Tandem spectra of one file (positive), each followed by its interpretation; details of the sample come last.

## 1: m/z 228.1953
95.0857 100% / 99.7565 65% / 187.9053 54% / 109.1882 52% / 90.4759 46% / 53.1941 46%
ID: Ion formula C13H26NO2+; adduct and structure open. A better scan would help confirm this. Some main peaks are unassigned, so the spectrum may be mixed. Eluted at 13.2 min. Energy setting: 50.

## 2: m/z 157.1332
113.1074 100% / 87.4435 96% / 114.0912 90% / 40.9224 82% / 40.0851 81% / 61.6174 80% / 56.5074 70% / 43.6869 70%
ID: Ion C8H17N2O+, likely [M+H]+ of C8H16N2O; structure open. Some main peaks are unassigned, so the spectrum may be mixed. Eluted at 13.2 min. Energy setting: 50.

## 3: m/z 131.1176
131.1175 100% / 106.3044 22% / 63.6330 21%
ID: Ion formula C6H15N2O+; adduct and structure open. A better scan would help confirm this. The spectrum may be mixed. Eluted at 13.2 min. Energy setting: 50.

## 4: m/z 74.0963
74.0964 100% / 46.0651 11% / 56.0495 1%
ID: Ion formula C4H12N+; adduct and structure open. Likely class: Organonitrogen compounds. Eluted at 13.2 min. Energy setting: 50.
Assigned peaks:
- 74.0964 = C4H12N+ (precursor)
- 46.0651 = C2H8N+

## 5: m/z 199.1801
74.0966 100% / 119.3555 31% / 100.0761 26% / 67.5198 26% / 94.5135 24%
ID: Ion C11H23N2O+, likely [M+H]+ of C11H22N2O; structure open. Likely class: Organic carbonic acids and derivatives. Eluted at 13.2 min. Energy setting: 50.
Assigned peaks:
- 100.0761 = C5H10NO+
- 74.0966 = C4H12N+
Chance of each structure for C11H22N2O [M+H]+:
- 0.22 3-cyclohexyl-1,1-diethylurea, CCN(CC)C(=O)NC1CCCCC1
- 0.78 none of these

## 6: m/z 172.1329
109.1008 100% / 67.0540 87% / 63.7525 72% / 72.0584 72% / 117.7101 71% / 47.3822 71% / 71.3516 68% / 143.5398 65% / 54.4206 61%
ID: Ion formula C9H18NO2+; adduct and structure open. Some main peaks are unassigned, so the spectrum may be mixed. Eluted at 13.2 min. Energy setting: 50.

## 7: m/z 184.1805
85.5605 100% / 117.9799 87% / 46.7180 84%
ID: Ion formula C10H22N3+; adduct and structure open. A better scan would help confirm this. Some main peaks are unassigned, so the spectrum may be mixed. Eluted at 13.2 min. Energy setting: 50.

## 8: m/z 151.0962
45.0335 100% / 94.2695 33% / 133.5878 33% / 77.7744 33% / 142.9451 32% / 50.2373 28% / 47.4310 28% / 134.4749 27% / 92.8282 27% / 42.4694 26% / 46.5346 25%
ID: Ion formula C6H15O4+; adduct and structure open. A better scan would help confirm this. Some main peaks are unassigned, so the spectrum may be mixed. Eluted at 13.2 min. Energy setting: 50.

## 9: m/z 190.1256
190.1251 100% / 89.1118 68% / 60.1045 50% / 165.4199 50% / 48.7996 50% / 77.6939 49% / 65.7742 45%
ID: Ion formula C9H20NOS+; adduct and structure open. A better scan would help confirm this. Some main peaks are unassigned, so the spectrum may be mixed. Eluted at 13.2 min. Energy setting: 50.

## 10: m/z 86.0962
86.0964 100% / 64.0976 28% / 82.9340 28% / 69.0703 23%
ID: Best ion formula, uncertain: C5H12N+. Eluted at 13.2 min. Energy setting: 50.

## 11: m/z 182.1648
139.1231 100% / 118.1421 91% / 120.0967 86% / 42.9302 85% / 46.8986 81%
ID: Ion formula C10H20N3+; adduct and structure open. A better scan would help confirm this. Some main peaks are unassigned, so the spectrum may be mixed. The spectrum may be mixed. Eluted at 13.2 min. Energy setting: 50.

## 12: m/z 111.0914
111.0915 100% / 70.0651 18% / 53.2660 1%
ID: Ion formula C6H11N2+; adduct and structure open. A better scan would help confirm this. Eluted at 13.2 min. Energy setting: 50.
Assigned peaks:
- 111.0915 = C6H11N2+ (precursor)
- 70.0651 = C4H8N+

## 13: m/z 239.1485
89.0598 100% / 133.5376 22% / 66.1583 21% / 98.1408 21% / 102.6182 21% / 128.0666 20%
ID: Ion formula C10H23O6+; adduct and structure open. A better scan would help confirm this. Eluted at 13.2 min. Energy setting: 50.

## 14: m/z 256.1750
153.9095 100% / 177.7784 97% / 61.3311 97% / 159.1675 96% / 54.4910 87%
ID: Best ion formula, uncertain: C10H26NO6+. Another ion of the same compound would help confirm this. Some main peaks are unassigned, so the spectrum may be mixed. Eluted at 13.2 min. Energy setting: 50.

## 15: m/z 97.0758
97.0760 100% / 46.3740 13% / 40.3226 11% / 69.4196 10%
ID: Ion formula C5H9N2+; adduct and structure open. A better scan would help confirm this. Eluted at 13.2 min. Energy setting: 50.

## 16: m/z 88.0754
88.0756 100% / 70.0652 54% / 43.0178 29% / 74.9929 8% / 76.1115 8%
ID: Ion C4H10NO+, likely [M+H]+ of C4H9NO; structure open. Eluted at 13.2 min. Energy setting: 50.
Assigned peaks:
- 88.0756 = C4H10NO+ (precursor)
- 70.0652 = C4H8N+
- 43.0178 = C2H3O+
Chance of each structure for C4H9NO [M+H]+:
- 0.25 2-(1-Aziridinyl)ethanol, OCCN1CC1
- 0.04 3-aminobut-3-en-2-ol, C=C(N)C(C)O
- 0.03 (1-methylaziridin-2-yl)methanol, CN1CC1CO
- 0.68 none of these

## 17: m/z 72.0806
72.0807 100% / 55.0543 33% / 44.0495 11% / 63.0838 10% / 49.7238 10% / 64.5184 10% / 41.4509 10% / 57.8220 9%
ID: Ion C4H10N+, likely [M+H]+ of C4H9N; structure open. Eluted at 13.2 min. Energy setting: 50.

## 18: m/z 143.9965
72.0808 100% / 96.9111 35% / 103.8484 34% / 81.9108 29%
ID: Likely inorganic or metal-containing ion. The spectrum may be mixed. Eluted at 13.2 min. Energy setting: 50.

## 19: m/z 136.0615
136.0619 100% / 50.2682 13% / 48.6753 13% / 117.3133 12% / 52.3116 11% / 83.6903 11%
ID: Best ion formula, uncertain: C5H6N5+. A better scan would help confirm this. Eluted at 13.2 min. Energy setting: 50.

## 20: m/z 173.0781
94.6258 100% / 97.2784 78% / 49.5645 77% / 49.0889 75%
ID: Ion formula C6H14NaO4+; adduct and structure open. Another ion of the same compound would help confirm this. Some main peaks are unassigned, so the spectrum may be mixed. Eluted at 13.2 min. Energy setting: 50.

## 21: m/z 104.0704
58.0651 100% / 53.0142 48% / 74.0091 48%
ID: Ion C4H10NO2+, likely [M+H]+ of C4H9NO2; structure open. Eluted at 13.2 min. Energy setting: 50.
Assigned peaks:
- 58.0651 = C3H8N+
Chance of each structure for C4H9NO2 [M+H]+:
- 0.25 N-Ethylglycine, CCNCC(=O)O
- 0.05 Dimethylglycine, CN(C)CC(=O)O
- 0.04 Methyl L-alaninate, COC(=O)C(C)N
- 0.66 none of these

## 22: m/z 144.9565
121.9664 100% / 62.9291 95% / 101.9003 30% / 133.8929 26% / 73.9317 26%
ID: Likely inorganic or metal-containing ion. Eluted at 13.2 min. Energy setting: 50.

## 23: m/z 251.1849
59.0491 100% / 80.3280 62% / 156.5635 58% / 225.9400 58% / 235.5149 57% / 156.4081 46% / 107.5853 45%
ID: Best ion formula, uncertain: C12H27O5+. A better scan would help confirm this. Some main peaks are unassigned, so the spectrum may be mixed. Eluted at 13.2 min. Energy setting: 50.

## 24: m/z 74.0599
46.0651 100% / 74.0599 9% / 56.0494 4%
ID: [M+H]+ of C3H7NO; best candidate, uncertain: Dimethylformamide, CN(C)C=O. The spectrum may be mixed. Eluted at 13.2 min. Energy setting: 50.
Assigned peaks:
- 74.0599 = C3H8NO+ (precursor)
- 56.0494 = C3H6N+
- 46.0651 = C2H8N+
Chance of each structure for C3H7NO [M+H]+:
- 0.53 Dimethylformamide, CN(C)C=O
- 0.13 N-Methylacetamide, CNC(C)=O
- 0.04 Aminoacetone, CC(=O)CN
- 0.03 Propanamide, CCC(N)=O
- 0.27 none of these

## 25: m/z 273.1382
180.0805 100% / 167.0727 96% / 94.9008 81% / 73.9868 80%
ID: Best ion formula, uncertain: C19H17N2+. A better scan would help confirm this. The spectrum may be mixed. Eluted at 13.3 min. Energy setting: 50.
Assigned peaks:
- 180.0805 = C13H10N+
- 167.0727 = C12H9N+•
Chance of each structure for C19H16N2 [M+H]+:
- 0.17 N,N'-diphenylbenzenecarboximidamide, c1ccc(N=C(Nc2ccccc2)c2ccccc2)cc1
- 0.83 none of these

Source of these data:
MS platform: Thermo Orbitrap Exploris 240
Run type: blank
Dataset: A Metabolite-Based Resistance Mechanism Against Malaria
